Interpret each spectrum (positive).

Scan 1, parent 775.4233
- ++++ above 50% of base peak: 775.4229 [precursor]
- ++ 4-15%: 67.0549 [C5H7+] 73.0293 [C3H5O2+] 79.0549 [C6H7+] 81.0704 [C6H9+] 91.0547 [C7H7+] 93.0702 [C7H9+] 95.0495 [C6H7O+] 95.0857 [C7H11+] 105.0702 [C8H9+] 109.1018 [C8H13+] 465.2095 [C22H34NaO9+] 516.5244 551.2824 [C27H44NaO10+] 619.1334
- + below 4%: 59.9063 69.0345 [C4H5O+] 76.9446 227.9416
-> Ion formula probably C40H64NaO13+. (p = 0.81). CE 27.5.

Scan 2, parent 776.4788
- ++++ above 50% of base peak: 85.0290 [C4H5O2+] 109.1015 [C8H13+] 397.3099 [C27H41O2+]
- +++ 15-50%: 69.0706 [C5H9+] 71.0499 [C4H7O+] 127.1118 [C8H15O+] 129.0546 [C6H9O3+] 147.0650 [C6H11O4+] 253.1953 [C19H25+] 379.2983 415.3203 [C27H43O3+]
- ++ 4-15%: 55.0551 [C4H7+] 57.0344 [C3H5O+] 67.0551 [C5H7+] 69.0344 [C4H5O+] 75.0449 [C3H7O2+] 81.0705 [C6H9+] 83.0498 [C5H7O+] 93.0704 [C7H9+] 95.0860 [C7H11+] 99.0808 [C6H11O+] 107.0858 [C8H11+] 111.0444 [C6H7O2+] 131.0854 [C10H11+] 145.1007 [C11H13+] 147.1169 [C11H15+] 157.1016 [C12H13+] 159.1170 [C12H15+] 269.1893 [C19H25O+] 271.2052 [C19H27O+] 285.1847 [C19H25O2+] 286.1925 287.2003 [C19H27O2+] 361.2884 [C27H37+] 398.3126 399.3258 [C27H43O2+]
-> Ion C39H70NO14+, likely [M+NH4]+ of C39H66O14; structure open. (p = 0.80). CE 27.5.

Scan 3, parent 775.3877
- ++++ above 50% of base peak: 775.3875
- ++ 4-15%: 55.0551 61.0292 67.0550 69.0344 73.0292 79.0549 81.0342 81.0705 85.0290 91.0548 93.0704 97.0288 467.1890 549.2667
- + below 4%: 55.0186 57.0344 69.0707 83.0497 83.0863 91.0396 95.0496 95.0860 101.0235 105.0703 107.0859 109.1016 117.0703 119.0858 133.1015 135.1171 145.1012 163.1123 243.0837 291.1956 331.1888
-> Small ions: 163.1123 C11H15O+, 145.1012 C11H13+, 135.1171 C10H15+, 133.1015 C10H13+, 119.0858 C9H11+, 117.0703 C9H9+, 109.1016 C8H13+, 107.0859 C8H11+, 105.0703 C8H9+, 101.0235 C4H5O3+, 97.0288 C5H5O2+, 95.0860 C7H11+, 95.0496 C6H7O+, 93.0704 C7H9+, 91.0548 C7H7+, 91.0396 C3H7O3+, 85.0290 C4H5O2+, 83.0497 C5H7O+, 81.0705 C6H9+, 81.0342 C5H5O+, 79.0549 C6H7+, 73.0292 C3H5O2+. Possible markers: 91.0548 (benzyl or tropylium). No confident formula. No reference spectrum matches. CE 27.5.

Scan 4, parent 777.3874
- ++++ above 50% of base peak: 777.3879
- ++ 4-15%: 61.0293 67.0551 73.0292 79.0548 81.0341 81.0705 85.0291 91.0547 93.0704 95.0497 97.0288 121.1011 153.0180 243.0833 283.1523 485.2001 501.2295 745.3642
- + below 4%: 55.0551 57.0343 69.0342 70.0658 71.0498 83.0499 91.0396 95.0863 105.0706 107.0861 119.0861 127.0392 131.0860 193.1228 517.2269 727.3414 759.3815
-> Losses from the precursor: CH4O to 745.3642. Small ions: 131.0860 C10H11+, 127.0392 C6H7O3+, 121.1011 C9H13+, 119.0861 C9H11+, 107.0861 C8H11+, 105.0706 C8H9+, 97.0288 C5H5O2+, 95.0863 C7H11+, 95.0497 C6H7O+, 93.0704 C7H9+, 91.0547 C7H7+, 91.0396 C3H7O3+, 85.0291 C4H5O2+, 83.0499 C5H7O+, 81.0705 C6H9+, 81.0341 C5H5O+, 79.0548 C6H7+, 73.0292 C3H5O2+, 71.0498 C4H7O+, 70.0658 C4H8N+, 69.0342 C4H5O+. Possible markers: 91.0547 (benzyl or tropylium), 70.0658 (proline immonium). No confident formula. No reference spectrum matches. CE 27.5.

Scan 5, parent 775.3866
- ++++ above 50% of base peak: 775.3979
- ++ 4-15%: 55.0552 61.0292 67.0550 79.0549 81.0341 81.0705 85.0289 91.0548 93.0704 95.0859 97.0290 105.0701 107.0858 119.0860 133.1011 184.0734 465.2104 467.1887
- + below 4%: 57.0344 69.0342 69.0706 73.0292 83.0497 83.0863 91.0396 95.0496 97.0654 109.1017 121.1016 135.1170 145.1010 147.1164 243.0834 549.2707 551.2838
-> Small ions: 147.1164 C11H15+, 145.1010 C11H13+, 135.1170 C10H15+, 133.1011 C10H13+, 121.1016 C9H13+, 119.0860 C9H11+, 109.1017 C8H13+, 107.0858 C8H11+, 105.0701 C8H9+, 97.0654 C6H9O+, 97.0290 C5H5O2+, 95.0859 C7H11+, 95.0496 C6H7O+, 93.0704 C7H9+, 91.0548 C7H7+, 91.0396 C3H7O3+, 85.0289 C4H5O2+, 83.0863 C6H11+, 83.0497 C5H7O+, 81.0705 C6H9+, 81.0341 C5H5O+, 79.0549 C6H7+, 69.0706 C5H9+, 69.0342 C4H5O+. Possible markers: 91.0548 (benzyl or tropylium). No confident formula. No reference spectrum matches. CE 27.5.

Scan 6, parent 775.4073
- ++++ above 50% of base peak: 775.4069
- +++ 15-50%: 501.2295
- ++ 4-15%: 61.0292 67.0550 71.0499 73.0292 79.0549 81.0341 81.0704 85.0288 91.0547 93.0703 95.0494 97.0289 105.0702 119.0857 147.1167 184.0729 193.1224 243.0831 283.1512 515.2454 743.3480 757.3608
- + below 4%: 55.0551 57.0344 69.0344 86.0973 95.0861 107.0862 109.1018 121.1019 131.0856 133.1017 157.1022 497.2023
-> Small ions: 147.1167 C11H15+, 133.1017 C10H13+, 131.0856 C10H11+, 121.1019 C9H13+, 119.0857 C9H11+, 109.1018 C8H13+, 107.0862 C8H11+, 105.0702 C8H9+, 97.0289 C5H5O2+, 95.0861 C7H11+, 95.0494 C6H7O+, 93.0703 C7H9+, 91.0547 C7H7+, 85.0288 C4H5O2+, 81.0704 C6H9+, 81.0341 C5H5O+, 79.0549 C6H7+, 73.0292 C3H5O2+, 71.0499 C4H7O+. Possible markers: 91.0547 (benzyl or tropylium). No confident formula. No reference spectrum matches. CE 27.5.

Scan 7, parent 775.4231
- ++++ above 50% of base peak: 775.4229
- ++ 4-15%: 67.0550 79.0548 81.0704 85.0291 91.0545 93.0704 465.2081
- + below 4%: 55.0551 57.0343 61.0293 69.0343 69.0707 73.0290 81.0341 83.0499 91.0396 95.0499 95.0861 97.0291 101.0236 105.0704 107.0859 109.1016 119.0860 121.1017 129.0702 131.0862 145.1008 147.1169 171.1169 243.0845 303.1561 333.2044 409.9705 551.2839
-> Small ions: 171.1169 C13H15+, 147.1169 C11H15+, 145.1008 C11H13+, 131.0862 C10H11+, 129.0702 C10H9+, 121.1017 C9H13+, 119.0860 C9H11+, 109.1016 C8H13+, 107.0859 C8H11+, 105.0704 C8H9+, 101.0236 C4H5O3+, 97.0291 C5H5O2+, 95.0861 C7H11+, 95.0499 C6H7O+, 93.0704 C7H9+, 91.0545 C7H7+, 91.0396 C3H7O3+, 85.0291 C4H5O2+, 83.0499 C5H7O+, 81.0704 C6H9+, 81.0341 C5H5O+, 79.0548 C6H7+, 73.0290 C3H5O2+. Possible markers: 91.0545 (benzyl or tropylium). No confident formula. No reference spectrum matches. CE 27.5.

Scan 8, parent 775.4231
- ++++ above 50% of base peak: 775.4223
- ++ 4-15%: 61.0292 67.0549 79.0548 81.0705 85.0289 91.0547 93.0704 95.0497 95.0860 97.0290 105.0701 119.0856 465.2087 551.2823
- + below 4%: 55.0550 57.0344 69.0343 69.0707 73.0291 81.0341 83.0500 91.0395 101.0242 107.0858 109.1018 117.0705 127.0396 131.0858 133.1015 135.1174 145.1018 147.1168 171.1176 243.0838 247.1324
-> Small ions: 171.1176 C13H15+, 147.1168 C11H15+, 145.1018 C11H13+, 135.1174 C10H15+, 133.1015 C10H13+, 131.0858 C10H11+, 127.0396 C6H7O3+, 119.0856 C9H11+, 117.0705 C9H9+, 109.1018 C8H13+, 107.0858 C8H11+, 105.0701 C8H9+, 97.0290 C5H5O2+, 95.0860 C7H11+, 95.0497 C6H7O+, 93.0704 C7H9+, 91.0547 C7H7+, 91.0395 C3H7O3+, 85.0289 C4H5O2+, 81.0705 C6H9+, 81.0341 C5H5O+, 79.0548 C6H7+, 73.0291 C3H5O2+, 67.0549 C5H7+. Possible markers: 91.0547 (benzyl or tropylium). No confident formula. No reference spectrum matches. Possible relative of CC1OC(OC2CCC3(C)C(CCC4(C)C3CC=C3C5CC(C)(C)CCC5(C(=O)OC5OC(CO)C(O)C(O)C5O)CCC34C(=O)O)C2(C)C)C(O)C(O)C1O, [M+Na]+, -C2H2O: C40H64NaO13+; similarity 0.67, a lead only. CE 27.5.

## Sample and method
Study organism: Stachyurus yunnanensis
Mass spectrometer: Q Exactive
Title: Reference metabolome of Stachyurus yunnanensis, several tissues, redundant spectra removed
